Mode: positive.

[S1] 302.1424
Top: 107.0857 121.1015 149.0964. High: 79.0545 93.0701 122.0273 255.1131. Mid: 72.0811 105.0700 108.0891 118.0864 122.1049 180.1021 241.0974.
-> Tentative formulas, best first: C14H24NO4S+, score 0.63; C17H21ClN3+, score 0.37. Top candidate: [M+H]+ of C14H23NO4S. Under C14H24NO4S+: assigned ions: 180.1021 C10H14NO2+, 149.0964 C10H13O+, 122.0273 C3H8NO2S+, 121.1015 C9H13+, 118.0864 C5H12NO2+, 107.0857 C8H11+, 105.0700 C8H9+, 93.0701 C7H9+, 79.0545 C6H7+, 72.0811 C4H10N+. Observed at 3.3 min.

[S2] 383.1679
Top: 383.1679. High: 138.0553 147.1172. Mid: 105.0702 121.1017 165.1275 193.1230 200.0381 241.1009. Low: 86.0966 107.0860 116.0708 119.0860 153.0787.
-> Fragments with one fitting formula: 165.1275 C11H17O+, 147.1172 C11H15+, 138.0553 C7H8NO2+, 121.1017 C9H13+, 119.0860 C9H11+, 116.0708 C5H10NO2+, 107.0860 C8H11+, 105.0702 C8H9+, 86.0966 C5H12N+. Observed at 3.3 min.

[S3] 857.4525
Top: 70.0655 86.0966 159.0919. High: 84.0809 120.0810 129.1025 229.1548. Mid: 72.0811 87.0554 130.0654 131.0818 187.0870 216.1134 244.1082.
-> Fragments with one fitting formula: 159.0919 C10H11N2+, 131.0818 C5H11N2O2+, 130.0654 C9H8N+, 129.1025 C6H13N2O+, 120.0810 C8H10N+, 87.0554 C3H7N2O+, 86.0966 C5H12N+, 84.0809 C5H10N+, 72.0811 C4H10N+, 70.0655 C4H8N+. Commonly read as 159.0919 (tryptophan immonium), 130.0654 (indole methylene), 120.0810 (phenylalanine immonium), though other structures fit. Observed at 3.3 min.

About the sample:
Sample origin: Homo sapiens
Mass spectrometer: Q Exactive
Study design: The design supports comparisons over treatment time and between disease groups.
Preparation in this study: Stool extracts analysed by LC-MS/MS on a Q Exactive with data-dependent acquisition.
Clinical group: Crohn's disease
Material: feces
Time: week 1
Data set: Untargeted Metabolomics Samples UCSD
Keywords: untargeted metabolomics, LCMS
